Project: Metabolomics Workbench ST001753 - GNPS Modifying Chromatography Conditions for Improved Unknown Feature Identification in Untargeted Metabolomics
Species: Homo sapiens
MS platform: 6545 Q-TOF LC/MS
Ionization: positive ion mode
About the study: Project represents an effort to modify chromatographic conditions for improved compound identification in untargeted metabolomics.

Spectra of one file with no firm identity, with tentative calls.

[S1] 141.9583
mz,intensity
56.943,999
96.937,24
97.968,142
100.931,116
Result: Reads as inorganic or metal-containing ion.

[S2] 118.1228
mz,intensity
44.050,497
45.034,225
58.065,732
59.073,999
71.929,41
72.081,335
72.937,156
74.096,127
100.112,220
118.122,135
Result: Likely N,N-Diethylethanolamine, CCN(CC)CCO (C6H15NO, [M+H]+).
Chance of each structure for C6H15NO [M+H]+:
- N,N-Diethylethanolamine, CCN(CC)CCO: 0.80
- none of these: 0.20
Peak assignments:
- 118.122 C6H16NO+ (precursor)
- 100.112 C6H14N+ (loss of H2O)
- 74.096 C4H12N+ (loss of C2H4O)
- 72.081 C4H10N+ (loss of C2H6O)
- 58.065 C3H8N+ (loss of C3H8O)
- 45.034 C2H5O+ (loss of C4H11N)
- 44.050 C2H6N+ (loss of C4H10O)

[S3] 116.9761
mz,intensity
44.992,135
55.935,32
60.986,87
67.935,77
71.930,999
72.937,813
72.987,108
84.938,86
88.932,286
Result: Reads as inorganic or metal-containing ion.

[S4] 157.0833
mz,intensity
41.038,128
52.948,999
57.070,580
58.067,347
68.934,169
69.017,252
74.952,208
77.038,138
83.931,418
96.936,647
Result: By mass alone: 57.070 C4H9+, 41.038 C3H5+.

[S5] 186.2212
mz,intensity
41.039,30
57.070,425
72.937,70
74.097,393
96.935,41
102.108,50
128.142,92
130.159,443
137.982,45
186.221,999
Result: Ion formula probably C12H28N+. The call may need more than this one scan.
Peak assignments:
- 186.221 C12H28N+ (precursor)
- 130.159 C8H20N+ (loss of C4H8)
- 74.097 C4H12N+
- 57.070 C4H9+
- 41.039 C3H5+

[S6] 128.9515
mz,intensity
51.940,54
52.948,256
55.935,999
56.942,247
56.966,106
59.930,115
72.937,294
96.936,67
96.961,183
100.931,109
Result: Reads as inorganic or metal-containing ion.

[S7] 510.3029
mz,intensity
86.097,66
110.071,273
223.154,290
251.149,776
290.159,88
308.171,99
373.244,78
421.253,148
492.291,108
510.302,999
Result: Tentatively CC(C)CC(NC(=O)CNC(=O)C(CC(C)C)NC(=O)C(N)Cc1cnc[nH]1)C(=O)NC(C)C(=O)O or a related isomer (C23H39N7O6, [M+H]+).
Chance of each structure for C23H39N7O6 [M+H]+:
- CC(C)CC(NC(=O)CNC(=O)C(CC(C)C)NC(=O)C(N)Cc1cnc[nH]1)C(=O)NC(C)C(=O)O: 0.32
- CCC(C)C(NC(=O)C(N)Cc1cnc[nH]1)C(=O)NCC(=O)NC(CC(C)C)C(=O)NC(C)C(=O)O (in silico): 0.03
- none of these: 0.65
Peak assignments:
- 510.302 C23H40N7O6+ (precursor)
- 492.291 C23H38N7O5+ (loss of H2O)
- 421.253 C20H33N6O4+ (loss of C3H7NO2)
- 373.244 C17H33N4O5+
- 308.171 C14H22N5O3+
- 290.159 C13H24NO6+
- 110.071 C5H8N3+
- 86.097 C5H12N+

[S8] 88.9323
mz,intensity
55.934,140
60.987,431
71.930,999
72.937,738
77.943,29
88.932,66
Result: Reads as inorganic or metal-containing ion.

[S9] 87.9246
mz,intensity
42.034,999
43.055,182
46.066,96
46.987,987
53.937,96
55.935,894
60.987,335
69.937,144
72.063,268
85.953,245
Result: Unknown.

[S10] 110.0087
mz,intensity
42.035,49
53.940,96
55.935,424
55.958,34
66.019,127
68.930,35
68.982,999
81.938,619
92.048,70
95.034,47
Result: Reads as inorganic or metal-containing ion.

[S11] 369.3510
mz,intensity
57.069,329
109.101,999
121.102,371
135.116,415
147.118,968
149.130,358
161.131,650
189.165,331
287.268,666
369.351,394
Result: By mass alone: 135.116 C10H15+, 109.101 C8H13+, 57.069 C4H9+.

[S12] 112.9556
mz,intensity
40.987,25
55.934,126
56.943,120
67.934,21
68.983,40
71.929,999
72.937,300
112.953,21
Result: Reads as inorganic or metal-containing ion.

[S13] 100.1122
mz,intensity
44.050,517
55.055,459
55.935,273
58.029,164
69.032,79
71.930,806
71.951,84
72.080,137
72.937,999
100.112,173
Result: Ion C6H14N+, likely [M+H]+ of C6H13N; structure open. Some main peaks are unassigned, so the spectrum may be mixed.

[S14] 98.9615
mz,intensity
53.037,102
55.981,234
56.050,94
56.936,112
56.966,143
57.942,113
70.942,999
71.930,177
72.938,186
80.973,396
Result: Reads as inorganic or metal-containing ion.

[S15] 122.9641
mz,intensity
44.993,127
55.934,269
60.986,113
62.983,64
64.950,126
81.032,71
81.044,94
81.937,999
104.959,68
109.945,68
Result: Reads as inorganic or metal-containing ion.

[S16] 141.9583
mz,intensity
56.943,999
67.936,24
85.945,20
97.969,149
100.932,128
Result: Reads as inorganic or metal-containing ion.

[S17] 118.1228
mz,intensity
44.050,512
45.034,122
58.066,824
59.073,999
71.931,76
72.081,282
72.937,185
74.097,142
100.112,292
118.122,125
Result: Likely N,N-Diethylethanolamine, CCN(CC)CCO (C6H15NO, [M+H]+).
Chance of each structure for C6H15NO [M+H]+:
- N,N-Diethylethanolamine, CCN(CC)CCO: 0.79
- none of these: 0.21
Peak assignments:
- 118.122 C6H16NO+ (precursor)
- 100.112 C6H14N+ (loss of H2O)
- 74.097 C4H12N+ (loss of C2H4O)
- 72.081 C4H10N+ (loss of C2H6O)
- 58.066 C3H8N+ (loss of C3H8O)
- 45.034 C2H5O+ (loss of C4H11N)
- 44.050 C2H6N+ (loss of C4H10O)

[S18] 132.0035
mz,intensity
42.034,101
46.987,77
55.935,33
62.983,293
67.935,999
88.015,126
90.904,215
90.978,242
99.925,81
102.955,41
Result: Reads as inorganic or metal-containing ion.

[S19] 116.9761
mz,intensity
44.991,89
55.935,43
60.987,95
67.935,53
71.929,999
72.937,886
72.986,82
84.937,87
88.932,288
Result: Reads as inorganic or metal-containing ion.

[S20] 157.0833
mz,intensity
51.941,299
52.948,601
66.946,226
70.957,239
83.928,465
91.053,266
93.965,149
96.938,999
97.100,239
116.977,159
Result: By mass alone: 97.100 C7H13+.

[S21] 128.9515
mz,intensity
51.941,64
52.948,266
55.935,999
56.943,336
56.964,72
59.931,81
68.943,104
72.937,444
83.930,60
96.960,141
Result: Reads as inorganic or metal-containing ion.

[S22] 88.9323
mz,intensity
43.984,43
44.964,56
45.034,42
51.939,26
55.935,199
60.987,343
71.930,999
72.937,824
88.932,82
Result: Reads as inorganic or metal-containing ion.

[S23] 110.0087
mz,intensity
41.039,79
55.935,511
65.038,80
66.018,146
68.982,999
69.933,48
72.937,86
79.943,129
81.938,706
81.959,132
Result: Reads as inorganic or metal-containing ion.

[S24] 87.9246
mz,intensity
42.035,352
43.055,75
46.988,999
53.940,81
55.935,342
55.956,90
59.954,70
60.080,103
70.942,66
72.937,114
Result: Reads as inorganic or metal-containing ion.

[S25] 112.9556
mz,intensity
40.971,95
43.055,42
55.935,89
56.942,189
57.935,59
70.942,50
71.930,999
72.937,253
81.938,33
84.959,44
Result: Reads as inorganic or metal-containing ion.

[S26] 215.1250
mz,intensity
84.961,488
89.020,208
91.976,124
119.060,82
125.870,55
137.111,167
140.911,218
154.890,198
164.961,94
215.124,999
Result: By mass alone: 119.060 C7H7N2+.

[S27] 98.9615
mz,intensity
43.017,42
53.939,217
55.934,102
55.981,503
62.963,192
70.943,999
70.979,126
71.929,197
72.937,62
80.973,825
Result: Reads as inorganic or metal-containing ion.

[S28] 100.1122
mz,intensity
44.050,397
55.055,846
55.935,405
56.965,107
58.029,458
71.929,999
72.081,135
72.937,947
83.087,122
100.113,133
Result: Ion C6H14N+, likely [M+H]+ of C6H13N; structure open. Some main peaks are unassigned, so the spectrum may be mixed.

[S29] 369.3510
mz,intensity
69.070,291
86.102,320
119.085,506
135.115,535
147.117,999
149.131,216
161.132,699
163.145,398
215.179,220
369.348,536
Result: By mass alone: 161.132 C12H17+, 147.117 C11H15+, 119.085 C9H11+, 69.070 C5H9+.

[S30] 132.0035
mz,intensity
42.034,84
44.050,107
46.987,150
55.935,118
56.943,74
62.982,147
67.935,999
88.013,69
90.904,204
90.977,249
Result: Reads as inorganic or metal-containing ion.

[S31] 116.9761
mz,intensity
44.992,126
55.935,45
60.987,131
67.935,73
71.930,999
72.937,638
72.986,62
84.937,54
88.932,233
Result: Reads as inorganic or metal-containing ion.

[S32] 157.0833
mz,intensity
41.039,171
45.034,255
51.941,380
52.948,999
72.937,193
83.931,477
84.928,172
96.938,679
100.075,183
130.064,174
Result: Reads as inorganic or metal-containing ion.

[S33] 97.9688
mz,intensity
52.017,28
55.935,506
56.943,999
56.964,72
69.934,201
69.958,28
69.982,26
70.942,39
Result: Reads as inorganic or metal-containing ion.

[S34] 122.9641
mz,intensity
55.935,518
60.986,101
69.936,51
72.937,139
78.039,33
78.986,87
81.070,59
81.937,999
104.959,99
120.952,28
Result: Reads as inorganic or metal-containing ion.
